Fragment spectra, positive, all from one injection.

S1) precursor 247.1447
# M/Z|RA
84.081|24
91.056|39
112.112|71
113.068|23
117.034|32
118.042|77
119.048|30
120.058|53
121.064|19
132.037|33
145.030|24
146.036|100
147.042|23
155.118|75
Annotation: Low-mass fragments fit 112.112 C7H14N+, 84.081 C5H10N+. Candidate ion formulas, none certain: C14H19N2O2+ (score 0.45, explains 65%). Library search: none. Eluted at 2.9 min.

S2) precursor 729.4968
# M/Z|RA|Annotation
103.075|9|C5H11O2+
117.091|48|C6H13O2+
131.071|100|C6H11O3+
157.119|8|
175.133|38|C9H19O3+
189.114|8|
233.172|36|
247.157|11|
291.217|20|C15H31O5+
306.201|10|
334.840|9|
336.111|7|
349.260|19|C18H37O6+
542.768|7|
Annotation: Tentative composition C36H73O14+. Eluted at 6.1 min.
Chance of each structure for C36H72O14 [M+H]+: CC(O)COC(C)COC(C)COC(C)COC(C)COC(C)COC(C)COC(C)COC(C)COC(C)COC(C)COCCC(=O)O (0.36); none of these (0.64)

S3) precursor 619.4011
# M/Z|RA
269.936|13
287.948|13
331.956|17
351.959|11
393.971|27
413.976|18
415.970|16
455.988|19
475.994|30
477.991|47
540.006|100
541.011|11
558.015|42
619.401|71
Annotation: Tentative composition C30H60NaO11+. Much of the strong signal is not assigned to this ion. Eluted at 5.6 min.

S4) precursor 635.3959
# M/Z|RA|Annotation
124.082|3|
226.956|2|
297.123|2|
315.182|4|C16H27O6+
412.349|2|
448.773|2|
472.314|2|
493.300|2|
549.305|4|
563.378|34|
564.381|11|
565.377|5|
589.139|3|
635.398|100|precursor
Annotation: Tentative composition C30H60NaO12+. Another ion of the same compound would help confirm this. Eluted at 5.5 min.

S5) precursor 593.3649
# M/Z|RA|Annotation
110.072|100|C5H8N3+
166.097|39|C8H12N3O+
184.207|24|C12H26N+
211.120|35|C9H15N4O2+
221.104|41|C10H13N4O2+
239.115|39|C10H15N4O3+
249.102|29|C16H13N2O+
267.108|43|C11H15N4O4+
285.253|32|C16H33N2O2+
327.263|26|C18H35N2O3+
492.318|27|C25H42N5O5+ loss of C4H7NO2
565.364|40|
575.353|64|C29H47N6O6+ loss of H2O
593.363|95|precursor
Annotation: Tentative composition C29H49N6O7+. Eluted at 5.2 min.

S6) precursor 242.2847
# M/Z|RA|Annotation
100.112|35|C6H14N+ loss of C10H22
101.114|5|
124.113|3|
128.144|5|C8H18N+ loss of C8H18
128.170|3|
130.159|15|C8H20N+ loss of C8H16
131.165|3|
142.159|100|C9H20N+ loss of C7H16
143.162|7|
184.206|15|C12H26N+ loss of C4H10
185.212|6|
186.221|42|C12H28N+ loss of C4H8
196.095|4|
242.284|87|precursor
Annotation: [M]+ of C16H36N; best candidate, uncertain: Tetrabutylammonium, CCCC[N+](CCCC)(CCCC)CCCC. Likely class: Organonitrogen compounds. Eluted at 4.8 min.
Chance of each structure for C16H36N [M]+: Tetrabutylammonium, CCCC[N+](CCCC)(CCCC)CCCC (0.59); none of these (0.41)

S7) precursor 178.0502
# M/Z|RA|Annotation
79.042|15|
90.034|14|C6H4N+ loss of C3H4O3
91.041|25|
95.050|51|C6H7O+ loss of C3HNO2
96.057|12|
107.039|39|
109.043|12|
110.961|13|
122.061|40|C7H8NO+ loss of C2O2
125.041|12|
135.032|100|
137.976|13|
150.057|46|
151.055|15|
Annotation: C9H8NO3+; most likely C9H7NO3 as [M+H]+. No structure assigned. Eluted at 2.7 min.
Chance of each structure for C9H7NO3 [M+H]+: 5-Methoxyisatin, COc1ccc2c(c1)C(=O)C(=O)N2 (0.21); none of these (0.79)

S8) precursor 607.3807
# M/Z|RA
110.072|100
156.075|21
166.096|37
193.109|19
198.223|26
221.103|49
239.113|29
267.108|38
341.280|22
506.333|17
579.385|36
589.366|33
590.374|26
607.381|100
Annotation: Precursor loses CO to 579.385. No formula scored well. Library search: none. Eluted at 5.4 min.

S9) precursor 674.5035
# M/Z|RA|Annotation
115.074|12|
117.091|100|C6H13O2+
118.095|14|
131.069|14|
175.133|42|C9H19O3+
176.137|12|
233.174|30|C12H25O4+
234.180|15|
291.218|20|C15H31O5+
349.256|12|C18H37O6+
407.298|13|
569.216|9|
605.381|10|
674.505|10|precursor
Annotation: Tentative composition C33H72NO12+. Another ion of the same compound would help confirm this. Eluted at 5.8 min.

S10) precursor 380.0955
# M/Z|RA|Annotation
111.047|5|
115.957|6|
178.050|8|C9H8NO3+
185.045|13|C8H9O5+ loss of C7H10NNaO4
198.067|5|
201.043|6|
213.094|6|
218.043|34|C9H9NNaO4+ loss of C6H10O5
219.044|9|
247.900|5|
253.063|5|
338.152|5|
347.169|5|
380.095|100|precursor
Annotation: [M+Na]+ of C15H19NO9; a weak lead is HMBOA + O-Hex, COc1ccc2c(c1)OC(OC1OC(CO)C(O)C(O)C1O)C(=O)N2 or something close to it. Another ion of the same compound would help confirm this. Eluted at 2.7 min.

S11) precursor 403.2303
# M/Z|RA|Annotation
86.060|6|
87.046|5|
93.070|5|C7H9+
107.087|6|
109.101|5|C8H13+
159.032|5|
171.068|5|
173.080|8|C6H14NaO4+
329.189|9|
331.208|100|C15H32NaO6+ loss of C3H4O2
332.210|23|
333.217|5|
401.219|6|
403.230|82|precursor
Annotation: Tentative composition C18H36NaO8+. A better scan would help confirm this. Eluted at 4.2 min.

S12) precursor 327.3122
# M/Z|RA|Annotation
109.103|13|
114.104|41|C5H12N3+
115.108|10|
124.090|11|
148.087|12|
214.218|12|C13H28NO+ loss of C5H11N3
267.280|25|C17H35N2+ loss of CH4N2O
268.262|100|
269.270|31|C15H33N4+ loss of C3H6O
270.273|13|
285.284|12|
310.284|31|C18H36N3O+ loss of NH3
311.290|16|
327.311|45|precursor
Annotation: C18H39N4O+; most likely C18H38N4O as [M+H]+. No structure assigned. Eluted at 5.6 min.
Chance of each structure for C18H38N4O [M+H]+: N-[4-(diaminomethylideneamino)butyl]tridecanamide, CCCCCCCCCCCCC(=O)NCCCCNC(=N)N (in silico) (0.11); none of these (0.89)

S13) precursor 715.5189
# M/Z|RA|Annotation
99.083|7|
115.074|24|
117.091|100|C6H13O2+
119.099|7|
155.097|8|
171.120|8|
172.102|8|
175.134|62|C9H19O3+
233.175|33|C12H25O4+
242.152|9|
291.211|13|C22H27+
483.353|9|C24H51O9+
505.290|8|C21H45O13+
511.899|8|
Annotation: [M+H]+ of C36H74O13, probably PPG (12), CC(O)COC(C)COC(C)COC(C)COC(C)COC(C)COC(C)COC(C)COC(C)COC(C)COC(C)COC(C)CO. Eluted at 6.0 min.
Chance of each structure for C36H74O13 [M+H]+: PPG (12), CC(O)COC(C)COC(C)COC(C)COC(C)COC(C)COC(C)COC(C)COC(C)COC(C)COC(C)COC(C)CO (0.81); none of these (0.19)

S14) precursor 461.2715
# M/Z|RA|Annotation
86.075|3|
100.077|3|
105.070|4|
201.127|3|
280.151|3|
281.267|3|
389.250|100|C18H38NaO7+ loss of C3H4O2
389.333|3|
390.254|18|
391.252|5|
392.821|3|
461.270|80|precursor
Annotation: C21H42NaO9+; most likely C21H42O9 as [M+Na]+. No structure assigned. A better scan would help confirm this. Eluted at 4.5 min.
Chance of each structure for C21H42O9 [M+Na]+: CC(O)COC(C)COC(C)COC(C)COC(C)COC(C)COCCC(=O)O (0.17); CC(O)COC(C)COC(C)COC(C)COC(C)COC(C)COC(C)C(=O)O (in silico) (0.08); none of these (0.75)

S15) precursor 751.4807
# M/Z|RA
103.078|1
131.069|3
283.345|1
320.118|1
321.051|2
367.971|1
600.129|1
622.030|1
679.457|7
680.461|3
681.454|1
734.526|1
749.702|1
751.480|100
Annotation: Tentative composition C36H72NaO14+. Another ion of the same compound would help confirm this. Eluted at 6.1 min.

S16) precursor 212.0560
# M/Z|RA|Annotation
95.047|26|
106.030|29|C6H4NO+ loss of C3H6O4
107.036|35|
110.060|100|C6H8NO+ loss of C3H2O4
122.059|26|C7H8NO+ loss of C2H2O4
123.046|27|
134.024|28|C7H4NO2+ loss of C2H6O3
138.057|35|
149.048|58|
150.019|16|C7H4NO3+ loss of C2H6O2
150.050|12|
151.027|17|
166.050|56|C8H8NO3+ loss of CH2O2
194.043|28|
Annotation: [M+H]+ of C9H9NO5; best candidate, uncertain: DIMBOA, COc1ccc2c(c1)OC(O)C(=O)N2O. Eluted at 2.8 min.
Chance of each structure for C9H9NO5 [M+H]+: DIMBOA, COc1ccc2c(c1)OC(O)C(=O)N2O (0.67); N-hydroxy-N-(2-hydroxy-4-methoxyphenyl)-2-oxoacetamide, COc1ccc(N(O)C(=O)C=O)c(O)c1 (0.05); 4,5-dimethoxy-2-nitrobenzaldehyde, COc1cc(C=O)c([N+](=O)[O-])cc1OC (0.03); none of these (0.25)

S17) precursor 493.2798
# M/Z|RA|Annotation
119.048|17|C8H7O+
155.118|21|C8H15N2O+
214.194|22|
223.077|9|C15H11O2+
229.203|31|C11H25N4O+
251.070|27|C16H11O3+
252.074|15|
265.086|81|C17H13O3+
266.088|21|
348.124|9|C21H18NO4+ loss of C7H19N3
450.234|18|
451.250|9|
464.253|10|C27H34N3O4+ loss of CH3N
493.281|100|precursor
Annotation: [M+H]+ of C28H36N4O4; a weak lead is O=C1CC2NCCCNCCCCN(CCCN1)C(=O)C1c3c(cccc32)OC1c1ccc(O)cc1 or something close to it. Eluted at 2.9 min.
Chance of each structure for C28H36N4O4 [M+H]+: O=C1C2c3cc(ccc3OC2c2ccc(O)cc2)C2CC(O)=NCCCN1CCCCNCCCN2 (0.27); O=C1CC2NCCCNCCCCN(CCCN1)C(=O)C=Cc1ccc(O)c(c1)Oc1ccc2cc1 (0.15); O=C1CC2NCCCNCCCCN(CCCN1)C(=O)C1c3c(cccc32)OC1c1ccc(O)cc1 (0.14); none of these (0.44)

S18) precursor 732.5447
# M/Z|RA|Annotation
117.034|14|C8H5O+
117.092|100|C6H13O2+
118.094|21|
131.070|65|C6H11O3+
159.167|13|
175.133|90|C9H19O3+
189.110|15|
233.174|72|C12H25O4+
245.118|15|C15H17O3+
291.213|29|C22H27+
292.224|16|
715.506|28|
729.437|14|
732.546|35|precursor
Annotation: Tentative composition C36H78NO13+. Eluted at 6.1 min.
Chance of each structure for C36H74O13 [M+NH4]+: PPG (12), CC(O)COC(C)COC(C)COC(C)COC(C)COC(C)COC(C)COC(C)COC(C)COC(C)COC(C)COC(C)CO (0.43); none of these (0.57)

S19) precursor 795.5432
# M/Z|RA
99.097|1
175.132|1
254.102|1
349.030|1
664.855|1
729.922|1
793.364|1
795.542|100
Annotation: Tentative composition C39H80NaO14+. Another ion of the same compound would help confirm this. Eluted at 6.3 min.

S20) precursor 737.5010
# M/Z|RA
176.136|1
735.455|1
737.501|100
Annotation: Tentative composition C36H74NaO13+. Another ion of the same compound would help confirm this. Eluted at 6.0 min.

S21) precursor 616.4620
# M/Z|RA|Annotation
100.063|7|
115.078|8|
117.057|7|
117.092|100|C6H13O2+
118.094|17|
133.091|8|
141.099|7|
175.134|31|C9H19O3+
233.176|39|C12H25O4+
291.210|13|C22H27+
292.213|9|C14H30NO5+
309.227|12|C15H33O6+
358.164|8|
487.295|7|
Annotation: Tentative composition C30H66NO11+. Another ion of the same compound would help confirm this. Eluted at 5.5 min.

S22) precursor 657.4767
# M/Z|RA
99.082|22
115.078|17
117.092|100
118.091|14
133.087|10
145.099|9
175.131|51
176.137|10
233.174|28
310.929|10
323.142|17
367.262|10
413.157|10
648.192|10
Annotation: [M+H]+ of C33H68O12, probably PPG (11), CC(O)COC(C)COC(C)COC(C)COC(C)COC(C)COC(C)COC(C)COC(C)COC(C)COC(C)CO. Eluted at 5.8 min.

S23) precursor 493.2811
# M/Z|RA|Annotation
112.112|5|C7H14N+
119.050|6|C8H7O+
120.057|6|C6H6N3+
155.118|26|C8H15N2O+
214.192|9|C11H24N3O+
229.203|25|C11H25N4O+
251.070|23|C16H11O3+
265.086|69|C17H13O3+
266.090|14|
322.145|9|C20H20NO3+ loss of C8H17N3O
450.239|9|C26H32N3O4+ loss of C2H5N
464.254|14|C27H34N3O4+ loss of CH3N
476.253|6|C28H34N3O4+ loss of NH3
493.280|100|precursor
Annotation: [M+H]+ of C28H36N4O4; a weak lead is O=C1C2c3cc(ccc3OC2c2ccc(O)cc2)C2CC(O)=NCCCN1CCCCNCCCN2 or something close to it. Eluted at 3.0 min.
Chance of each structure for C28H36N4O4 [M+H]+: O=C1C2c3cc(ccc3OC2c2ccc(O)cc2)C2CC(O)=NCCCN1CCCCNCCCN2 (0.35); O=C1CC2NCCCNCCCCN(CCCN1)C(=O)C=Cc1ccc(O)c(c1)Oc1ccc2cc1 (0.12); O=C1CC2NCCCNCCCCN(CCCN1)C(=O)C1c3c(cccc32)OC1c1ccc(O)cc1 (0.11); O=C1CC2NCCCCNCCCN(CCCN1)C(=O)C1c3cc2ccc3OC1c1ccc(O)cc1 (0.06); none of these (0.36)

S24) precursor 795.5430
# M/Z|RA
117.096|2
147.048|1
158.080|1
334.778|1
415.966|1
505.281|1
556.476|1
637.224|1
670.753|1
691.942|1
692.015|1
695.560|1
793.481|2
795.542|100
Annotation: Tentative composition C39H80NaO14+. Another ion of the same compound would help confirm this. Eluted at 6.3 min.

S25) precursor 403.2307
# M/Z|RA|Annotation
97.067|4|
105.071|4|
106.078|4|
127.041|4|
167.115|4|
177.093|4|
264.057|4|
293.210|4|C16H30NaO3+ loss of C2H6O5
323.139|4|
331.209|100|C15H32NaO6+ loss of C3H4O2
332.214|11|
341.171|4|
387.229|4|
403.229|75|precursor
Annotation: Tentative composition C18H36NaO8+. A better scan would help confirm this. Eluted at 4.2 min.

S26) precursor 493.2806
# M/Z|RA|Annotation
119.050|15|C8H7O+
120.057|11|
155.118|32|C8H15N2O+
214.192|11|C11H24N3O+
229.203|28|C11H25N4O+
251.070|28|C16H11O3+
252.073|7|
265.087|86|C17H13O3+
266.089|12|
419.195|7|C25H27N2O4+ loss of C3H10N2
464.255|14|C27H34N3O4+ loss of CH3N
465.257|7|
476.256|8|C28H34N3O4+ loss of NH3
493.280|100|precursor
Annotation: [M+H]+ of C28H36N4O4; a weak lead is O=C1C2c3cc(ccc3OC2c2ccc(O)cc2)C2CC(O)=NCCCN1CCCCNCCCN2 or something close to it. Eluted at 3.0 min.
Chance of each structure for C28H36N4O4 [M+H]+: O=C1C2c3cc(ccc3OC2c2ccc(O)cc2)C2CC(O)=NCCCN1CCCCNCCCN2 (0.35); O=C1CC2NCCCNCCCCN(CCCN1)C(=O)C=Cc1ccc(O)c(c1)Oc1ccc2cc1 (0.12); O=C1CC2NCCCNCCCCN(CCCN1)C(=O)C1c3c(cccc32)OC1c1ccc(O)cc1 (0.11); O=C1CC2NCCCCNCCCN(CCCN1)C(=O)C1c3cc2ccc3OC1c1ccc(O)cc1 (0.06); none of these (0.36)

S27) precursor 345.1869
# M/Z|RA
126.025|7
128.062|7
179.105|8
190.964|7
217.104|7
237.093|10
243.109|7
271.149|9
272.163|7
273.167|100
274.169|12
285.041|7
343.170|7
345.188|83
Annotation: Tentative composition C24H25O2+. This spectrum alone may not be enough to confirm it. Eluted at 3.8 min.

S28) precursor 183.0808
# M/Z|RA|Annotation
77.039|8|C6H5+ loss of C7H6O
97.969|11|
101.949|22|
105.034|100|C7H5O+ loss of C6H6
105.985|7|
111.973|8|
115.058|7|
126.993|7|
129.027|7|
132.966|9|
135.009|7|
135.993|8|
154.069|7|
156.044|7|
Annotation: [M+H]+ of C13H10O; best candidate, uncertain: Benzophenone, O=C(c1ccccc1)c1ccccc1. Eluted at 5.7 min.
Chance of each structure for C13H10O [M+H]+: Benzophenone, O=C(c1ccccc1)c1ccccc1 (0.58); none of these (0.42)

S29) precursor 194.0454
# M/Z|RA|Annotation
95.049|38|C6H7O+ loss of C3HNO3
106.028|18|C6H4NO+ loss of C3H4O3
107.037|16|
110.036|26|
110.060|42|C6H8NO+ loss of C3O3
120.044|14|C7H6NO+ loss of C2H2O3
134.022|31|
135.032|40|
136.037|13|
137.047|16|
149.047|41|
150.056|100|C8H8NO2+ loss of CO2
151.026|16|
166.051|18|C8H8NO3+ loss of CO
Annotation: Tentative composition C9H8NO4+. Eluted at 2.8 min.
Chance of each structure: DIMBOA, COc1ccc2c(c1)OC(O)C(=O)N2O as [M+H-H2O]+ (0.30); COc1ccc2c(c1)oc(=O)c[n+]2[O-] as [M+H]+ (in silico) (0.03); none of these (0.67)

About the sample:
Organism or sample type: Zea mays
MS platform: maXis
Preparation in this study: Rhizosphere extracted with 80% methanol; maXis QTOF, C18 column, positive mode, 5 µL injection.
This injection: method: C18 column, positive mode, maXis; extract: 80% methanol; material: maize rhizosphere; treatment: LB only (control)
Data set: 2015 10 05 BacilliInteractions
